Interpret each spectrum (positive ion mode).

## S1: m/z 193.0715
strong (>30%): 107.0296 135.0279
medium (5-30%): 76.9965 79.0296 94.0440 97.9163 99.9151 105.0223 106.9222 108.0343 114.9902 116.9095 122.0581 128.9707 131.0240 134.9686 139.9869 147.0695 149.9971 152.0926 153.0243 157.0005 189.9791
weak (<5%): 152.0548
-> Ion formula probably C7H13O6+. This scan alone may not settle the call. Retention 2.8 min.
Fragment ions: 135.0279 C4H7O5+ loss of C3H6O

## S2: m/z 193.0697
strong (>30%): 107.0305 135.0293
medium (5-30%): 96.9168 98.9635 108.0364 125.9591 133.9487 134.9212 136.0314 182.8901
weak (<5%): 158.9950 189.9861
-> Ion formula probably C7H13O6+. This scan alone may not settle the call. Much of the strong signal is not assigned to this ion. Retention 2.9 min.

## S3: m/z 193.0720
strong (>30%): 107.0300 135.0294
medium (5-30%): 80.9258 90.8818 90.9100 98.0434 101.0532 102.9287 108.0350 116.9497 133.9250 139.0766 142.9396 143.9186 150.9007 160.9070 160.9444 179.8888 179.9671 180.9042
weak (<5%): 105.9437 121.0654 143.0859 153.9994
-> Ion formula probably C7H13O6+. This scan alone may not settle the call. Retention 2.9 min.
Fragment ions: 135.0294 C4H7O5+ loss of C3H6O

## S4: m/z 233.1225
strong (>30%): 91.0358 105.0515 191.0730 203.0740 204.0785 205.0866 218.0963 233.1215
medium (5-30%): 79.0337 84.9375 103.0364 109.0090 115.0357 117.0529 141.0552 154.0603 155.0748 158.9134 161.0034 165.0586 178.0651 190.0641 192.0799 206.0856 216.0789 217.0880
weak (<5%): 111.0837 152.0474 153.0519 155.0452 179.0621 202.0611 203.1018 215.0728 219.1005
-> Neutral losses: C6H6 to 155.0748. Retention 3.6 min.

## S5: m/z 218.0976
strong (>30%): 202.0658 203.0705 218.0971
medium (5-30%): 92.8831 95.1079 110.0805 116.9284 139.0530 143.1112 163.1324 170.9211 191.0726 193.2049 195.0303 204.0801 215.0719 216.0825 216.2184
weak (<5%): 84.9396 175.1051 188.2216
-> Ion formula probably C16H12N+. This scan alone may not settle the call. Retention 3.6 min.

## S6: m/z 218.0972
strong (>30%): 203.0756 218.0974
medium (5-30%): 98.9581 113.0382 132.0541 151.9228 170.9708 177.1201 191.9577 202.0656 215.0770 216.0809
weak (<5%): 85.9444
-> Ion formula probably C16H12N+. This scan alone may not settle the call. Retention 3.7 min.

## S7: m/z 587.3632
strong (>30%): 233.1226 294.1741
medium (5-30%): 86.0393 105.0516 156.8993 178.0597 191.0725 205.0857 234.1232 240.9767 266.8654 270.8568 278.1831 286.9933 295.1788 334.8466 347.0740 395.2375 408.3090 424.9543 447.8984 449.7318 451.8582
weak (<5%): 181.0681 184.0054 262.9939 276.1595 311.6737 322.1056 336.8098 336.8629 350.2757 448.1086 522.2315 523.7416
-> Ion formula probably C40H47N2O2+. This scan alone may not settle the call. Much of the strong signal is not assigned to this ion. Retention 3.7 min.

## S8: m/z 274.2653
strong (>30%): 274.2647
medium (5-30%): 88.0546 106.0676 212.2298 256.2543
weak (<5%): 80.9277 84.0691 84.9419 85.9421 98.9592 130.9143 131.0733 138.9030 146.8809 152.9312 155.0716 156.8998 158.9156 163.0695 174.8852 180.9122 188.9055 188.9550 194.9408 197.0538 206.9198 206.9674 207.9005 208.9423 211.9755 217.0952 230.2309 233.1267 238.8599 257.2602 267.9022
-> Neutral losses: H2O to 256.2543. Retention 4.1 min.

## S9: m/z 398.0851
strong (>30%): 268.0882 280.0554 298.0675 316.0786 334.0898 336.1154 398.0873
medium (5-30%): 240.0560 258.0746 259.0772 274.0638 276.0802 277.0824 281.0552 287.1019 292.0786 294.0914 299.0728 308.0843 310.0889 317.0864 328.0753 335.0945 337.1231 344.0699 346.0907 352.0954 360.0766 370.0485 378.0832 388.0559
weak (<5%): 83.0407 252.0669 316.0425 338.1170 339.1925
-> Ranked ion formulas (unconfirmed): C24H16NO3S+ (83% of fragment height); C21H17FNO4S+ (89% of fragment height). Retention 5.2 min.

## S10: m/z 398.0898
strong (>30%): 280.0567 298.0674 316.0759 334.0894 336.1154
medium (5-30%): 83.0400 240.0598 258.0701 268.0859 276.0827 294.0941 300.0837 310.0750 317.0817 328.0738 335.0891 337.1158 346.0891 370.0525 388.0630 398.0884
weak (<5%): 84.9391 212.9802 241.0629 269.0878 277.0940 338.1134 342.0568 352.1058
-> Ranked ion formulas (unconfirmed): C17H16F3N3O3P+ (83% of fragment height). Retention 5.2 min.

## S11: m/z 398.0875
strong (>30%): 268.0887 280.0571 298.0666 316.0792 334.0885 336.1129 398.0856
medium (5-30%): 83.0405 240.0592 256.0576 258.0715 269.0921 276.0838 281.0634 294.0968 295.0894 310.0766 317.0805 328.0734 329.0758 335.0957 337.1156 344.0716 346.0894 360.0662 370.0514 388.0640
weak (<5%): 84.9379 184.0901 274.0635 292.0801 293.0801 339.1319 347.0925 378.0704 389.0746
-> Ranked ion formulas (unconfirmed): C17H16F3N3O3P+ (79% of fragment height). Retention 5.2 min.

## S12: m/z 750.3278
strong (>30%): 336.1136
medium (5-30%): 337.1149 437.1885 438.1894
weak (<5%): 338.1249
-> Ranked ion formulas (unconfirmed): C44H48NO10+ (92% of fragment height). Retention 5.3 min.

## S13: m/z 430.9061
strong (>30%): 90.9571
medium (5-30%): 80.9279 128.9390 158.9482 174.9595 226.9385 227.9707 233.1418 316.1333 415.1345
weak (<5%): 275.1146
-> Reads as inorganic or metal-containing ion. Retention 6.2 min.

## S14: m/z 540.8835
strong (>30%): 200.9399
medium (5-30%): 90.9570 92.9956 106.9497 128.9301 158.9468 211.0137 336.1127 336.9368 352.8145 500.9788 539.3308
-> Reads as inorganic or metal-containing ion. Retention 6.3 min.

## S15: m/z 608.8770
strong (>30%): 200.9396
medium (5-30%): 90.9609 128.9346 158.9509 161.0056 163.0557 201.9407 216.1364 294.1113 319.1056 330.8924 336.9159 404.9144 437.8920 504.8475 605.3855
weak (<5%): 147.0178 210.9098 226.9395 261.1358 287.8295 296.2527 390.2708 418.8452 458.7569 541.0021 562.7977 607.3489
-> Reads as inorganic or metal-containing ion. Retention 6.3 min.

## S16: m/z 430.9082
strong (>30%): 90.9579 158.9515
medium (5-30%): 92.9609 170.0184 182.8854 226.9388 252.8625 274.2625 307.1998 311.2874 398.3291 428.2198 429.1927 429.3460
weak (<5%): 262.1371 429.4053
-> Reads as inorganic or metal-containing ion. Retention 6.4 min.

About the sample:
Mass spectrometer: maXis
Preparation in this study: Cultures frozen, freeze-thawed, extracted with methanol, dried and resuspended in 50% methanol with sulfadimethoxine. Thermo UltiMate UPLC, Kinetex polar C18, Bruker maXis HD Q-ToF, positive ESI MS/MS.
Run details: run type: pooled QC; method: polar C18 reverse phase, positive ESI, maXis Q-ToF
Title: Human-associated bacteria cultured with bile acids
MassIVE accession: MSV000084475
